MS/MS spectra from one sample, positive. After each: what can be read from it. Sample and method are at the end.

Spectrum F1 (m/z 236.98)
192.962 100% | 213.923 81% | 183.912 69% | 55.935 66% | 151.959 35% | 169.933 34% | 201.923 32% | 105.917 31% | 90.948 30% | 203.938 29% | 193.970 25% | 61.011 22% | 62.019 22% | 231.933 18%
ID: Likely inorganic or metal-containing ion. Estimated probability 0.80. Retention 0.9 min.

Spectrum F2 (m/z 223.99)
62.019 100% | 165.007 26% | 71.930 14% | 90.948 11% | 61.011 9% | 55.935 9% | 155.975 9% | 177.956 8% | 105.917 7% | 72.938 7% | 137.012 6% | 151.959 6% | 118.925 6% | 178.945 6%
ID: Likely inorganic or metal-containing ion. A better scan would help confirm this. Estimated probability 0.78. Retention 1.0 min.

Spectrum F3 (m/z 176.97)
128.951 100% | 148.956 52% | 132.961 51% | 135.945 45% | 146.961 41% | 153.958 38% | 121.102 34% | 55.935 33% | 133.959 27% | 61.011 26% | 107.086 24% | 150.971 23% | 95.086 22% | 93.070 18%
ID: Likely inorganic or metal-containing ion. Estimated probability 0.80. Retention 1.1 min.

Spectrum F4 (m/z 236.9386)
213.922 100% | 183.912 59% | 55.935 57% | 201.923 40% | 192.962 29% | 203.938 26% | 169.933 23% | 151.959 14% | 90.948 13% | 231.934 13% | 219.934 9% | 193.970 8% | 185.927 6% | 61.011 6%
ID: Likely inorganic or metal-containing ion. Estimated probability 0.80. Retention 1.1 min.

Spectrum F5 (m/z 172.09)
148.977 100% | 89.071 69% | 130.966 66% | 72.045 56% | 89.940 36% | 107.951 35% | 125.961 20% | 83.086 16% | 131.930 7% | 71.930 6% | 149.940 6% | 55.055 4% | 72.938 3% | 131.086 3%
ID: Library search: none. No formula scored well. By mass alone: 83.086 C6H11+. Retention 1.3 min.

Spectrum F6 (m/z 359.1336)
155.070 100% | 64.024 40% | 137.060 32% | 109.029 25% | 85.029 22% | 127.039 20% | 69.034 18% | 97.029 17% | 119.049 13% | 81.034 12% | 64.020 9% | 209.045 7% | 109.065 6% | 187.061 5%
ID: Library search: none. No formula scored well. By mass alone: 155.070 C8H11O3+, 127.039 C6H7O3+, 109.065 C7H9O+, 109.029 C6H5O2+, 97.029 C5H5O2+, 85.029 C4H5O2+, 81.034 C5H5O+, 69.034 C4H5O+. Retention 1.3 min.

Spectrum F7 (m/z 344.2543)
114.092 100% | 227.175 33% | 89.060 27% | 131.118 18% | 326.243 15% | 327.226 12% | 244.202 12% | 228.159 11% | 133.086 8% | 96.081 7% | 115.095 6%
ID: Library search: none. No formula scored well. By mass alone: 133.086 C6H13O3+, 131.118 C6H15N2O+, 114.092 C6H12NO+, 96.081 C6H10N+, 89.060 C4H9O2+. Retention 1.4 min.

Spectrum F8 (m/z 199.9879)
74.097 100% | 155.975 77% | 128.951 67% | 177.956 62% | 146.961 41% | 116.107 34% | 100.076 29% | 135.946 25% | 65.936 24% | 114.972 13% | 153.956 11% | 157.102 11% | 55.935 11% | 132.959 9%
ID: Likely inorganic or metal-containing ion. Estimated probability 0.80. Retention 1.5 min.

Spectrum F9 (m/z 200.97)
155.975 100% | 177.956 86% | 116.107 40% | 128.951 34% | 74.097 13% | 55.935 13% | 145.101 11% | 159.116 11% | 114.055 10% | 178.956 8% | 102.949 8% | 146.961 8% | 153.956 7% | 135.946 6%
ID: Likely inorganic or metal-containing ion. Estimated probability 0.80. Retention 1.5 min.

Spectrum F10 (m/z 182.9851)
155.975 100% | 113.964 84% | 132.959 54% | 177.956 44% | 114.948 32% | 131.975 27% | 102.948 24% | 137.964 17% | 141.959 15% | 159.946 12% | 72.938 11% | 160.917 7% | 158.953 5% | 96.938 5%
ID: Likely inorganic or metal-containing ion. Estimated probability 0.80. Retention 1.5 min.

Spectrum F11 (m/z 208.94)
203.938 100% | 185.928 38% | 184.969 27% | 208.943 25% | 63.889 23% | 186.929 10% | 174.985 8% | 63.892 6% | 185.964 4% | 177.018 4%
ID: Likely inorganic or metal-containing ion. Estimated probability 0.80. Retention 1.7 min.

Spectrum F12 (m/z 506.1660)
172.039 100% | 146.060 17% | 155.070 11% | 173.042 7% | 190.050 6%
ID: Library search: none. No formula scored well. By mass alone: 155.070 C8H11O3+, 146.060 C9H8NO+. Retention 1.7 min.

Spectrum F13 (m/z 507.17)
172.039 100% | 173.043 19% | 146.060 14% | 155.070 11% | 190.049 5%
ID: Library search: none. No formula scored well. By mass alone: 155.070 C8H11O3+, 146.060 C9H8NO+. Retention 1.7 min.

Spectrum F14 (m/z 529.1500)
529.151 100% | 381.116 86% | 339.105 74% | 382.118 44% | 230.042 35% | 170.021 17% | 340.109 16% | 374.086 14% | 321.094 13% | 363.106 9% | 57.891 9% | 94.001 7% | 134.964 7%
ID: Likely formula C24H27NO11 ([M+Na]+, ion C24H27NNaO11+). What was isolated is the M+1 isotope of that ion. Estimated probability 0.79. Retention 1.7 min.

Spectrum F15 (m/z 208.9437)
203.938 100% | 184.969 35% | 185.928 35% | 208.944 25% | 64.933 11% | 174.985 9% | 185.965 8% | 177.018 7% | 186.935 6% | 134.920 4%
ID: Likely inorganic or metal-containing ion. Estimated probability 0.80. Retention 1.8 min.

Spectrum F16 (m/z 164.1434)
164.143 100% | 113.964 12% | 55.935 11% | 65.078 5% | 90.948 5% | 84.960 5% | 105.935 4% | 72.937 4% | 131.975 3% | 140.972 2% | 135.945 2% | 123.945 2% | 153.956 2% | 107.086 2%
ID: Likely inorganic or metal-containing ion. Estimated probability 0.80. Retention 1.9 min.

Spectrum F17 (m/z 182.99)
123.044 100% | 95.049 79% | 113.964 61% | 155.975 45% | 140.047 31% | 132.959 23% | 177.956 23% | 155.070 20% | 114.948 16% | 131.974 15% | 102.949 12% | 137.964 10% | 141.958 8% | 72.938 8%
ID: Likely inorganic or metal-containing ion. Estimated probability 0.80. Retention 2.0 min.

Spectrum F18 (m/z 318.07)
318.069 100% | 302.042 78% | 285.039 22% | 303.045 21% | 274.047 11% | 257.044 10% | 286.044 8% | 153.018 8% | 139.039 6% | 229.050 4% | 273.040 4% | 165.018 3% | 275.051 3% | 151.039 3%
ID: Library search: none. No formula scored well. By mass alone: 153.018 C7H5O4+, 139.039 C7H7O3+. Retention 2.2 min.

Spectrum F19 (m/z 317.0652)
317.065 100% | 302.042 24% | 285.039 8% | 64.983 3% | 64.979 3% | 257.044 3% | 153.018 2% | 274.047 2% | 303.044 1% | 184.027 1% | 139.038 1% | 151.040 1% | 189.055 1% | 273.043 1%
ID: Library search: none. No formula scored well. By mass alone: 153.018 C7H5O4+. Retention 2.2 min.

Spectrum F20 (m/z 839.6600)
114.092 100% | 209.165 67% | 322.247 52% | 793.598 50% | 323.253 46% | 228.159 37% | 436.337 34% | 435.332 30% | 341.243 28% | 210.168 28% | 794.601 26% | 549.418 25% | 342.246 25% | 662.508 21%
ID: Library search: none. No formula scored well. By mass alone: 114.092 C6H12NO+. Retention 2.4 min.

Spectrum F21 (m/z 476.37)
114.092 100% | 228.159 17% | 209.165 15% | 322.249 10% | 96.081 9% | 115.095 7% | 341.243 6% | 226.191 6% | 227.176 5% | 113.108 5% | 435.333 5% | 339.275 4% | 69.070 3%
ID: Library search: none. No formula scored well. By mass alone: 114.092 C6H12NO+, 113.108 C6H13N2+, 96.081 C6H10N+. Retention 2.6 min.

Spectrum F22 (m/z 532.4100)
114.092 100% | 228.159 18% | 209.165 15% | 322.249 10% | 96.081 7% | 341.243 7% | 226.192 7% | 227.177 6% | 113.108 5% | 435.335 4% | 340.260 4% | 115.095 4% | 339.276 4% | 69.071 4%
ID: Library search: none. No formula scored well. By mass alone: 114.092 C6H12NO+, 96.081 C6H10N+. Retention 2.6 min.

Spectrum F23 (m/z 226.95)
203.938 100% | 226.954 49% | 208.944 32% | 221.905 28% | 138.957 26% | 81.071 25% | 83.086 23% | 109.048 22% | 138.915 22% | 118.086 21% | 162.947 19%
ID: Likely inorganic or metal-containing ion. Estimated probability 0.65. Retention 2.9 min.

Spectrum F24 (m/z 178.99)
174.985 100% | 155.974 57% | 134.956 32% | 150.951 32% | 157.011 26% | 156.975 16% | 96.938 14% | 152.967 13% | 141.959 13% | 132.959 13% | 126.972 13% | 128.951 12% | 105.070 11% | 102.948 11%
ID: Likely inorganic or metal-containing ion. Estimated probability 0.80. Retention 3.1 min.

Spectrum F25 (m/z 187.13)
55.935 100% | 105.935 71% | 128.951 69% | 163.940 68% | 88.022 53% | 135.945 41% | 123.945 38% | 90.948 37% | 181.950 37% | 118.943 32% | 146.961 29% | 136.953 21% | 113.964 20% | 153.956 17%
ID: Likely inorganic or metal-containing ion. Estimated probability 0.80. Retention 3.5 min.

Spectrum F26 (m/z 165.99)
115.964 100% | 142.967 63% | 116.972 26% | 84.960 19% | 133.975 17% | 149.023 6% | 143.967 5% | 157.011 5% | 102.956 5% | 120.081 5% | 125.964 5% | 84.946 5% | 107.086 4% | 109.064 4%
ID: Likely inorganic or metal-containing ion. Estimated probability 0.80. Retention 3.6 min.

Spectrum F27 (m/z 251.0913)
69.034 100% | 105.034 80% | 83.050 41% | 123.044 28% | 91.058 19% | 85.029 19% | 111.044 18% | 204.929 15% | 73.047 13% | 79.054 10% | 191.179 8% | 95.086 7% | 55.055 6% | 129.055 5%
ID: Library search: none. No formula scored well. By mass alone: 129.055 C6H9O3+, 123.044 C7H7O2+, 111.044 C6H7O2+, 95.086 C7H11+, 85.029 C4H5O2+, 83.050 C5H7O+, 79.054 C6H7+. Retention 3.8 min.

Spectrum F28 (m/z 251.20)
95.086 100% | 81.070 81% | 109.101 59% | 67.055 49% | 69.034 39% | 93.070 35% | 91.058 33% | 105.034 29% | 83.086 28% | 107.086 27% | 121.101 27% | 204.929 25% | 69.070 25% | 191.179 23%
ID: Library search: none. No formula scored well. By mass alone: 109.101 C8H13+, 107.086 C8H11+, 95.086 C7H11+, 93.070 C7H9+, 83.086 C6H11+, 81.070 C6H9+, 69.070 C5H9+, 69.034 C4H5O+. Retention 3.9 min.

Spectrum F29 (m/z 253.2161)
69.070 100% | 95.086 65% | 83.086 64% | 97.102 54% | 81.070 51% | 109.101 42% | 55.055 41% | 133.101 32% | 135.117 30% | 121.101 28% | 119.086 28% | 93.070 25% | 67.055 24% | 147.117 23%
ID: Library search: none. No formula scored well. By mass alone: 135.117 C10H15+, 109.101 C8H13+, 97.102 C7H13+, 95.086 C7H11+, 93.070 C7H9+, 83.086 C6H11+, 81.070 C6H9+. Retention 4.7 min.

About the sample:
Sample origin: Euphorbiaceae
MS platform: Q-Exactive Plus
Preparation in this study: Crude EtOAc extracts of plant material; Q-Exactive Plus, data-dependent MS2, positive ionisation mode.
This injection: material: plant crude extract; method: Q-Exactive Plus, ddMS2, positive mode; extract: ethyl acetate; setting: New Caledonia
Study: New Caledonian Euphorbiaceae part1
MassIVE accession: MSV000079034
